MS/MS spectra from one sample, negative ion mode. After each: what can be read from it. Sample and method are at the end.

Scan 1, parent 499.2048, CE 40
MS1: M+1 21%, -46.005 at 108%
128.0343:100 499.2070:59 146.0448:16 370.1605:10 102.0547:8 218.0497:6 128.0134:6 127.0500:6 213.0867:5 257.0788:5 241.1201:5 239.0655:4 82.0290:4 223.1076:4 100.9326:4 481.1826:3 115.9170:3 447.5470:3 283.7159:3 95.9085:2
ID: Low-mass fragments fit 128.0343 C5H6NO3-, 102.0547 C4H8NO2-. Candidate ion formulas, none certain: C19H36N2O11P-, score 0.17. Elutes at 6.8 min.

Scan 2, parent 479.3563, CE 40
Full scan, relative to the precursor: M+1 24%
479.3558:100[C29H51O3S- precursor] 351.1965:9[C20H31O3S- (C9H20 lost)] 197.0266:8[C9H9O3S-] 337.1816:8[C19H29O3S- (C10H22 lost)] 100.9321:5 183.0118:3[C8H7O3S-] 365.2162:2 79.9569:2 119.9411:1 93.9488:1
ID: Tentative composition C29H51O3S-. (p = 0.77). Elutes at 6.8 min.
Chance of each structure for C29H52O3S [M-H]-: CCCCCCCCCCCCc1c(CCCCCCCCCCC)cccc1S(=O)(=O)O (in silico) 0.06; CCCCCCCCCCCCc1cccc(S(=O)(=O)O)c1CCCCCCCCCCC (in silico) 0.04; other 0.90

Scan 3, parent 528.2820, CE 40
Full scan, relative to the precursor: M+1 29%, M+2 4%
528.2807:100[C27H38N5O6- precursor] 227.1390:51[C11H19N2O3-] 130.0858:16[C6H12NO2-] 183.1490:16[C10H19N2O-] 113.0705:12[C5H9N2O-] 170.0928:10[C7H12N3O2-] 73.0393:6[C2H5N2O-] 200.1068:6[C13H14NO-] 300.1377:6 114.0557:4[C5H8NO2-] 227.1882:3 181.1365:2 152.0826:2[C7H10N3O-] 226.0900:2 382.3403:2 57.0299:2
ID: Tentatively CCC(C)C(NC(=O)C1CCCN1C(=O)C(Cc1ccccc1)NC(=O)C1CCCN1C(=O)CN)C(=O)O or a related isomer (C27H39N5O6, [M-H]-). Class: Polypeptides. (p = 0.52). Elutes at 6.8 min.
Chance of each structure for C27H39N5O6 [M-H]-: CC(C)CC(NC(=O)C1CCCN1C(=O)C(Cc1ccccc1)NC(=O)C1CCCN1C(=O)CN)C(=O)O 0.16; CCC(C)C(NC(=O)C1CCCN1C(=O)C(Cc1ccccc1)NC(=O)C1CCCN1C(=O)CN)C(=O)O 0.08; other 0.76

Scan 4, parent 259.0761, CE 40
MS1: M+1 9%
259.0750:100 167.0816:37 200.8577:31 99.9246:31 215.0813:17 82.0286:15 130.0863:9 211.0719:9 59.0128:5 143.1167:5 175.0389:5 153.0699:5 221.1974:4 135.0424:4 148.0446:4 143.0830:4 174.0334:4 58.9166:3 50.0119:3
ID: Tentative composition C10H15N2O4S-. Elutes at 6.8 min.

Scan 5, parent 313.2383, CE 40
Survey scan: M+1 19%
313.2376:100[C18H33O4- precursor] 183.1378:17[C11H19O2- (C7H14O2 lost)] 185.0072:12 139.1113:9[C9H15O- (C9H18O3 lost)] 129.0909:8[C7H13O2- (C11H20O2 lost)] 183.1013:7[C10H15O3- (C8H18O lost)] 201.1113:7[C10H17O4- (C8H16 lost)] 99.0801:5[C6H11O-] 233.0605:3 127.0722:3 130.0842:3 256.9567:3 135.0450:3[C8H7O2- (C10H26O2 lost)]
ID: Ion C18H33O4-, likely [M-H]- of C18H34O4; structure open. (p = 0.98). Elutes at 6.8 min.

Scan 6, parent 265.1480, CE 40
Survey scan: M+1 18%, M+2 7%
265.1474:100[C12H25O4S- precursor] 96.9589:92[HO4S- (C12H24 lost)] 184.9900:8 221.0810:8 177.0907:4 80.9637:2
ID: [M-H]- of C12H26O4S; probably Dodecyl sulfate, CCCCCCCCCCCCOS(=O)(=O)O or a near isomer. Class: Organic sulfuric acids and derivatives. (p = 0.78). Elutes at 6.8 min.
Chance of each structure for C12H26O4S [M-H]-: Dodecyl sulfate, CCCCCCCCCCCCOS(=O)(=O)O 0.78; other 0.22

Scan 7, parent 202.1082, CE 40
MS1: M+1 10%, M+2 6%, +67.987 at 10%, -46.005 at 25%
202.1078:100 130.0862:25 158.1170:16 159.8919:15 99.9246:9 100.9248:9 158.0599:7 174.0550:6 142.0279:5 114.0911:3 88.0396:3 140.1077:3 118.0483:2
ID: Composition C9H16NO4-; not identified further. Elutes at 6.8 min.

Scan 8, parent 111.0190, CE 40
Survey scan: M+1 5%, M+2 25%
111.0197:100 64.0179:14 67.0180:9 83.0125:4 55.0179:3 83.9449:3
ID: Tentative composition C4H3N2O2-. Elutes at 6.8 min.

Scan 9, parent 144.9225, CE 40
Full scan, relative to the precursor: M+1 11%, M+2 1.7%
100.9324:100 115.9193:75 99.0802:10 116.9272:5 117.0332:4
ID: Reads as inorganic or metal-containing ion. (p = 0.80). Elutes at 6.8 min.

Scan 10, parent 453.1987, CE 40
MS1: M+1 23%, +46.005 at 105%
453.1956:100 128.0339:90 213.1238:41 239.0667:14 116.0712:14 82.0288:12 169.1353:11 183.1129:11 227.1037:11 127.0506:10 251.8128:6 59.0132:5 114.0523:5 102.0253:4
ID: Reads as magnesium adduct ion (MgC18H36NO8Cl-). (p = 0.52). Elutes at 6.8 min.

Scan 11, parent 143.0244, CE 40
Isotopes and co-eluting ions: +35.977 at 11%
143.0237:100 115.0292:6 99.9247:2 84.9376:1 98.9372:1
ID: Ion C8H3N2O-, likely [M-H]- of C8H4N2O; structure open. (p = 0.71). Elutes at 6.8 min.
Chance of each structure for C8H4N2O [M-H]-: 4-hydroxybenzene-1,2-dicarbonitrile, N#Cc1ccc(O)cc1C#N 0.05; 2-(furan-2-ylmethylidene)propanedinitrile, N#CC(C#N)=Cc1ccco1 0.03; 5-hydroxybenzene-1,3-dicarbonitrile, N#Cc1cc(O)cc(C#N)c1 0.03; other 0.89

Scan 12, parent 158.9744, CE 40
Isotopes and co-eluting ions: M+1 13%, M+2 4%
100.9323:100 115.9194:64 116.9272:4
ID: Reads as inorganic or metal-containing ion. (p = 0.80). Elutes at 6.8 min.

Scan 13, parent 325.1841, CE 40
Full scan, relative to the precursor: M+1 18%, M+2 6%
325.1837:100[C18H29O3S- precursor] 183.0111:43[C8H7O3S- (C10H22 lost)] 184.0191:4 197.0263:3[C9H9O3S- (C9H20 lost)] 170.0031:2 79.9567:1 239.0752:1
ID: Tentatively 4-dodecan-6-ylbenzenesulfonic acid, CCCCCCC(CCCCC)c1ccc(S(=O)(=O)O)cc1 or a related isomer (C18H30O3S, [M-H]-). (p = 0.52). Elutes at 6.8 min.
Chance of each structure for C18H30O3S [M-H]-: 4-dodecan-3-ylbenzenesulfonic acid, CCCCCCCCCC(CC)c1ccc(S(=O)(=O)O)cc1 0.30; 4-dodecan-2-ylbenzenesulfonic acid, CCCCCCCCCCC(C)c1ccc(S(=O)(=O)O)cc1 0.09; 4-dodecan-6-ylbenzenesulfonic acid, CCCCCCC(CCCCC)c1ccc(S(=O)(=O)O)cc1 0.03; 4-(4,6,8-trimethylnonan-3-yl)benzenesulfonic acid, CCC(c1ccc(S(=O)(=O)O)cc1)C(C)CC(C)CC(C)C 0.03; other 0.55

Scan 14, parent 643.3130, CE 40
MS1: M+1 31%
643.3106:100[C28H47N6O9S- precursor] 244.1117:34 116.0702:31[C5H10NO2-] 242.1859:21[C12H24N3O2-] 129.1025:20[C6H13N2O-] 514.2664:15[C23H40N5O6S- (C5H7NO3 lost)] 113.0709:13[C5H9N2O-] 181.0960:11[C9H13N2O2-] 145.0609:10[C5H9N2O3-] 127.0509:8[C5H7N2O2-] 419.3846:7 219.7470:7 195.1988:6 128.0341:5[C5H6NO3-] 68.9858:5
ID: Tentative composition C28H47N6O9S-. (p = 0.65). Elutes at 6.8 min.
Chance of each structure for C28H48N6O9S [M-H]-: CCC(C)C(NC(=O)C(CCSC)NC(=O)C1CCCN1C(=O)C(N)CCC(=O)O)C(=O)NCC(=O)NC(C(=O)O)C(C)C 0.11; other 0.89

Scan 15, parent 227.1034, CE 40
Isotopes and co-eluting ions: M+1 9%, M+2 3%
227.1026:100[C10H15N2O4- precursor] 183.1129:81[C9H15N2O2- (CO2 lost)] 183.0572:25 82.0287:21[C4H4NO- (C6H11NO3 lost)] 127.0865:15[C6H11N2O- (C4H4O3 lost)] 100.9323:10 112.0390:9[C5H6NO2- (C5H9NO2 lost)] 126.0011:6 116.0702:6[C5H10NO2- (C5H5NO2 lost)] 115.9190:5 114.0549:5[C5H8NO2- (C5H7NO2 lost)] 183.1469:5 155.0816:4[C7H11N2O2- (C3H4O2 lost)] 98.0234:4[C4H4NO2- (C6H11NO2 lost)] 155.1179:4[C8H15N2O- (C2O3 lost)] 158.9743:3 70.0288:3 216.1000:3 84.0444:3 112.0753:2 113.0347:2 130.0869:2 78.9580:2 126.0425:2 109.0156:2 129.1021:2
ID: [M-H]- of C10H16N2O4; probably Pyroglutamylvaline, CC(C)C(NC(=O)C1CCC(=O)N1)C(=O)O or a near isomer. Class: Carboxylic acids and derivatives. (p = 0.74). Elutes at 6.8 min.
Chance of each structure for C10H16N2O4 [M-H]-: Pyroglutamylvaline, CC(C)C(NC(=O)C1CCC(=O)N1)C(=O)O 0.74; 2-[(5-oxopyrrolidine-2-carbonyl)amino]pentanoic acid, CCCC(NC(=O)C1CCC(=O)N1)C(=O)O 0.04; other 0.22

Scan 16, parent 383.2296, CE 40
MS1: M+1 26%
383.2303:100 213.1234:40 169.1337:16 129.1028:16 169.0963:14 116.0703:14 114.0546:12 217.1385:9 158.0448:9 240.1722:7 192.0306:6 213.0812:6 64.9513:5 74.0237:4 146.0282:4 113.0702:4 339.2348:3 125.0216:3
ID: Low-mass fragments fit 116.0703 C5H10NO2-, 74.0237 C2H4NO2-. Candidate ion formulas, none certain: C18H31N4O5-, score 0.21. Elutes at 6.8 min.
